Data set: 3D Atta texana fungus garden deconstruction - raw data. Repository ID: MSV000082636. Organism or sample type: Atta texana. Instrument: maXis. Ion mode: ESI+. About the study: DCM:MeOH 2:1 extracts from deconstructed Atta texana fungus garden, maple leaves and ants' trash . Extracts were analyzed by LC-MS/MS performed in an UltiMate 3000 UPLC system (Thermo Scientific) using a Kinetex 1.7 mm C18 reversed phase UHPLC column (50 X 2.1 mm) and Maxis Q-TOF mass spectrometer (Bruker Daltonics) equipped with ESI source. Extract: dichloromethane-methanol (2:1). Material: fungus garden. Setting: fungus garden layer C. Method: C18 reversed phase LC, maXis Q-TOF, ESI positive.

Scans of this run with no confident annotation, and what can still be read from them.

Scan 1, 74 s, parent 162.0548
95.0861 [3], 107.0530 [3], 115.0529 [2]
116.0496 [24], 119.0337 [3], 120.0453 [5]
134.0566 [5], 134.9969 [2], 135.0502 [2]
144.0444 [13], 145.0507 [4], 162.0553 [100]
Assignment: Ion C9H8NO2+, likely [M+H]+ of C9H7NO2; structure open. A better scan would help confirm this.
Assigned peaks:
- 116.0496 C8H6N+ loss of CH2O2
- 120.0453 C7H6NO+ loss of C2H2O
- 144.0444 C9H6NO+ loss of H2O
- 162.0553 C9H8NO2+ (precursor)
Possible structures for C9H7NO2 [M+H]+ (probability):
- 26% 2,8-Quinolinediol, O=c1ccc2cccc(O)c2[nH]1
- 7% 3-hydroxy-1H-quinolin-2-one, O=c1[nH]c2ccccc2cc1O
- 4% 2,4-Quinolinediol, Oc1cc(O)c2ccccc2n1
- 63% none of these

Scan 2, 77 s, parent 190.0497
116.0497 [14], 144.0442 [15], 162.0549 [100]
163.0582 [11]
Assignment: Likely Kynurenic acid, O=C(O)c1cc(=O)c2ccccc2[nH]1 (C10H7NO3, [M+H]+). Class: Quinolines and derivatives.
Assigned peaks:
- 116.0497 C8H6N+ loss of C2H2O3
- 144.0442 C9H6NO+ loss of CH2O2
- 162.0549 C9H8NO2+ loss of CO
Possible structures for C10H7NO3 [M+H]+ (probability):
- 80% Kynurenic acid, O=C(O)c1cc(=O)c2ccccc2[nH]1
- 5% 8-hydroxy-2-quinolinecarboxylic acid, O=C(O)c1ccc2cccc(O)c2n1
- 15% none of these

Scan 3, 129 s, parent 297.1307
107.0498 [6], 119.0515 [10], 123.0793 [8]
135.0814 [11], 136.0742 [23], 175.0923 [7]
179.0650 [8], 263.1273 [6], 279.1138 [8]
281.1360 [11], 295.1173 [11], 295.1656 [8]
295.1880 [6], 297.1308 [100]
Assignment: Ion formula probably C13H22NaO6+. A better scan would help confirm this.

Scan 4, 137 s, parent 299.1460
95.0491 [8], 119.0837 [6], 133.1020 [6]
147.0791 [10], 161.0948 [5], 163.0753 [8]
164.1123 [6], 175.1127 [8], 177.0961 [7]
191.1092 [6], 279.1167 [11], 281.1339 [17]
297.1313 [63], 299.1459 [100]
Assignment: Ion formula probably C13H24NaO6+. A better scan would help confirm this.

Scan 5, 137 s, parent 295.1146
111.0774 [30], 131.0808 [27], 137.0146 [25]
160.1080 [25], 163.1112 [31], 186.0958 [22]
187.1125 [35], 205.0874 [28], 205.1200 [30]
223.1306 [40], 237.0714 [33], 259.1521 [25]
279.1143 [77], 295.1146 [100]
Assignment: Fragments with one fitting formula: 131.0808 C5H11N2O2+.

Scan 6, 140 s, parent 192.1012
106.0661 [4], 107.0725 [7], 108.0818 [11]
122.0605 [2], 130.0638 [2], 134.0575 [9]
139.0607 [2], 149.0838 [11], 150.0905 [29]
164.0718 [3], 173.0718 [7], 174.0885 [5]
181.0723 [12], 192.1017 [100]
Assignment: Composition C11H14NO2+; not identified further. A better scan would help confirm this.

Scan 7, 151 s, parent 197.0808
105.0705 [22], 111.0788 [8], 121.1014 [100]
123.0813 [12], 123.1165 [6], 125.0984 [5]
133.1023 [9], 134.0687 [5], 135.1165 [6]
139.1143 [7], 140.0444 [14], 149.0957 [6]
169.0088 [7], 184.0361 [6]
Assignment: [M+H]+ of C10H12O4; best candidate, uncertain: Cantharidin, CC12C(=O)OC(=O)C1(C)C1CCC2O1.
Assigned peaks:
- 105.0705 C8H9+ loss of C2H4O4
- 123.0813 C8H11O+ loss of C2H2O3
Possible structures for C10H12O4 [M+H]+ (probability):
- 57% Cantharidin, CC12C(=O)OC(=O)C1(C)C1CCC2O1
- 4% 3,3,6,6-tetramethylcyclohexane-1,2,4,5-tetrone, CC1(C)C(=O)C(=O)C(C)(C)C(=O)C1=O
- 3% 4,4,6,6-tetramethylcyclohexane-1,2,3,5-tetrone, CC1(C)C(=O)C(=O)C(=O)C(C)(C)C1=O
- 36% none of these

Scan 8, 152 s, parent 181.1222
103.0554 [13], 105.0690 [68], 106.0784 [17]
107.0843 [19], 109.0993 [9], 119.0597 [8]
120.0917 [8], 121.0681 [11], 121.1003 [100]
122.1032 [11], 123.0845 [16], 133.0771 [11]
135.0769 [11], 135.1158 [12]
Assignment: Ion C11H17O2+, likely [M+H]+ of C11H16O2; structure open. A better scan would help confirm this.
Assigned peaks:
- 105.0690 C8H9+ loss of C3H8O2
- 106.0784 C8H10+•
- 121.1003 C9H13+ loss of C2H4O2
- 135.1158 C10H15+ loss of CH2O2

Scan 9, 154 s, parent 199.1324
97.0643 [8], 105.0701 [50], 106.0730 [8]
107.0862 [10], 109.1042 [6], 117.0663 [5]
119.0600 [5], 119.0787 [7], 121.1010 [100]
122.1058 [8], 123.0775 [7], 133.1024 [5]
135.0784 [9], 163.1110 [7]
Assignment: Composition C11H19O3+; not identified further. A better scan would help confirm this.
Assigned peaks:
- 97.0643 C6H9O+
- 105.0701 C8H9+ loss of C3H10O3
- 107.0862 C8H11+ loss of C3H8O3
- 121.1010 C9H13+ loss of C2H6O3
- 163.1110 C11H15O+ loss of 2 H2O

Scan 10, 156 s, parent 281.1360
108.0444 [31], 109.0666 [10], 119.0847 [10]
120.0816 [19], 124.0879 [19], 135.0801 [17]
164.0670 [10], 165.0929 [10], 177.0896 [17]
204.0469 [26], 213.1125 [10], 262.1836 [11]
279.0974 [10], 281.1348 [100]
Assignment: Losses from the precursor: C6H10O5 to 119.0847. Fragments with one fitting formula: 119.0847 C9H11+, 108.0444 C6H6NO+.

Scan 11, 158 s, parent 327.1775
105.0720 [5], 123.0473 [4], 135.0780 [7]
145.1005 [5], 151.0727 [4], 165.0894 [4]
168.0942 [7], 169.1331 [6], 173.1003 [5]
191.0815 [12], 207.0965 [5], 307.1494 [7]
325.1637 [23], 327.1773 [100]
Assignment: Fragments with one fitting formula: 145.1005 C11H13+.

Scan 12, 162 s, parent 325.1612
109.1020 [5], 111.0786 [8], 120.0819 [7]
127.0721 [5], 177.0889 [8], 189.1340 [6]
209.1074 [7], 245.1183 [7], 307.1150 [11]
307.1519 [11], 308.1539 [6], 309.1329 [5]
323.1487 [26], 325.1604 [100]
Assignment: Losses from the precursor: H2O to 307.1519.

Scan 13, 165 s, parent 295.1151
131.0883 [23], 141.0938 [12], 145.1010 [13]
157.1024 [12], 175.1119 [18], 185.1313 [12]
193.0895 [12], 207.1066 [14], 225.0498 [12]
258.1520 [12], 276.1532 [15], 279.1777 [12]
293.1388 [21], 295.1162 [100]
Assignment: Ion formula probably C13H20NaO6+. A better scan would help confirm this.

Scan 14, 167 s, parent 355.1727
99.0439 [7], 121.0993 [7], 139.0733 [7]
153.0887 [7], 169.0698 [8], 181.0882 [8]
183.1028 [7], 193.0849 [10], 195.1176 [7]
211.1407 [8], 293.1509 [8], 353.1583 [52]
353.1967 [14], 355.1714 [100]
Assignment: Ion formula probably C16H28NaO7+. A better scan would help confirm this.

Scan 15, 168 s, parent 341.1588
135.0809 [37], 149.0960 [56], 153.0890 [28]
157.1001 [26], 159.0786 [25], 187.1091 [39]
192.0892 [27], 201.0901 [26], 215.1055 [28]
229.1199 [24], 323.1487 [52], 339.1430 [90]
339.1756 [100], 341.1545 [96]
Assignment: Ion formula probably C17H25O7+. A better scan would help confirm this.

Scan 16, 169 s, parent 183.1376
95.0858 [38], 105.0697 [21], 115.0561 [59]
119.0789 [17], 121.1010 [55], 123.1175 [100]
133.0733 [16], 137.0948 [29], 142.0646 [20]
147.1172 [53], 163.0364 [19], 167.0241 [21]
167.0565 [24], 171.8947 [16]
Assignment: Ion C11H19O2+, likely [M+H]+ of C11H18O2; structure open.

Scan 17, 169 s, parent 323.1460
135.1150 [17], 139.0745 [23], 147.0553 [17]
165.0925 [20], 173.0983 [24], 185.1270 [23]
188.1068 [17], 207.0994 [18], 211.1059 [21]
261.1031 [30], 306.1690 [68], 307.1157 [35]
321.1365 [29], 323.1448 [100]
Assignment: Ion formula probably C15H24NaO6+. A better scan would help confirm this. Much of the strong signal is not assigned to this ion.

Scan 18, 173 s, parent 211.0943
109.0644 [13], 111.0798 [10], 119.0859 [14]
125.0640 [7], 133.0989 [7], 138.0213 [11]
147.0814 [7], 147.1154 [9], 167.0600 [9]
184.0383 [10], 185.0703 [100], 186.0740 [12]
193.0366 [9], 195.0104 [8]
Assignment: Unknown.

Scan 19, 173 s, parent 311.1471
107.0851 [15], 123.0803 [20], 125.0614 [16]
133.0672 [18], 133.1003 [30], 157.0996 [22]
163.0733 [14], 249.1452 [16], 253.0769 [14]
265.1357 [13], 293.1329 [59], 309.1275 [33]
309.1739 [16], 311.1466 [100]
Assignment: Ion formula probably C14H24NaO6+. A better scan would help confirm this.

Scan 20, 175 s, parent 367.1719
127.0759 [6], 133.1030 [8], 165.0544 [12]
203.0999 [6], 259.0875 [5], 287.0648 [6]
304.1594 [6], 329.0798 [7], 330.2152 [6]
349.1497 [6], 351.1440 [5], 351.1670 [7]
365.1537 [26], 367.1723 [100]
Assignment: Fragments with one fitting formula: 127.0759 C7H11O2+.

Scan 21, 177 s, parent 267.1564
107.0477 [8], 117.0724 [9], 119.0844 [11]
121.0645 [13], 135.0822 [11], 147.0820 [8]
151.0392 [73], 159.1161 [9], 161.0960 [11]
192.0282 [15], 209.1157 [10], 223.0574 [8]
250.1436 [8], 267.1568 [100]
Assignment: No confident match or formula.

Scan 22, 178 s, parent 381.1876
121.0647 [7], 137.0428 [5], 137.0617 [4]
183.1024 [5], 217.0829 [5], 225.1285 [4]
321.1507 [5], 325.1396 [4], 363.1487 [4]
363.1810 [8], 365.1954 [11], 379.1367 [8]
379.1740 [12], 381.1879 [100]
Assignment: Ion formula probably C18H30NaO7+. Another ion of the same compound would help confirm this.

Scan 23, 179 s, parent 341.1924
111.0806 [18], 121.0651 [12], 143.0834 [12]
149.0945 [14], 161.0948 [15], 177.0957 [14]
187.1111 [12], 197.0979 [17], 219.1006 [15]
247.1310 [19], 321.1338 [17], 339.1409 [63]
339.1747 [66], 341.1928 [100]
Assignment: Fragments with one fitting formula: 121.0651 C8H9O+, 111.0806 C7H11O+.

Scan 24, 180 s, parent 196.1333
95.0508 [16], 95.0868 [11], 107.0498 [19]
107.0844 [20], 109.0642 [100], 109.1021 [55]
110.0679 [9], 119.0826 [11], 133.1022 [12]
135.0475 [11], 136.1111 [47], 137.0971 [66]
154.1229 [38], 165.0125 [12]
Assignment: Losses from the precursor: C2H2O to 154.1229. Fragments with one fitting formula: 154.1229 C9H16NO+, 136.1111 C9H14N+, 107.0498 C7H7O+.

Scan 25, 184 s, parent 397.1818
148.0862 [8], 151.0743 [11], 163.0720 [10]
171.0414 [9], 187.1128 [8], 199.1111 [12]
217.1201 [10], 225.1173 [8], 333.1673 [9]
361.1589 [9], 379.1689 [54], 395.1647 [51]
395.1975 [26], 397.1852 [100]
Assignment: Losses from the precursor: CH2O2 + H2O to 333.1673, C6H12O6 to 217.1201. Fragments with one fitting formula: 148.0862 C8H10N3+.

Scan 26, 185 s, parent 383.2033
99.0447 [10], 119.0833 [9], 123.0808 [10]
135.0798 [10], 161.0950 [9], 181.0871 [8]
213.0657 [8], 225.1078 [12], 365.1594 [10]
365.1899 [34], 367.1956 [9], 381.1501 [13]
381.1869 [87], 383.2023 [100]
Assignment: Fragments with one fitting formula: 123.0808 C8H11O+, 99.0447 C5H7O2+.

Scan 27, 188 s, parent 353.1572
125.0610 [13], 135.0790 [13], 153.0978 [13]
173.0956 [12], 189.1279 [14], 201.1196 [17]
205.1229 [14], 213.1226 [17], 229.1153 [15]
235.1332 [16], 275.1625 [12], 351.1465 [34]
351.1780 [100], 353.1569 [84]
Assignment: No annotation.

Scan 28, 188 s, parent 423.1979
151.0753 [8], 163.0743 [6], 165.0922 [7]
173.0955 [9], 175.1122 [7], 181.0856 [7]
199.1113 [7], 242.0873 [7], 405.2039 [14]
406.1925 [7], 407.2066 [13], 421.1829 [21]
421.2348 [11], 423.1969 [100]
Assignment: Ion formula probably C20H32NaO8+.

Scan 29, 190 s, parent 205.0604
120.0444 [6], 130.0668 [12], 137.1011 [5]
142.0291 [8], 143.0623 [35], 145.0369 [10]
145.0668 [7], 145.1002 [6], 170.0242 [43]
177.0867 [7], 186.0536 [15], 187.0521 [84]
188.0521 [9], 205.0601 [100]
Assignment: Ion formula probably C10H9N2O3+. A better scan would help confirm this.
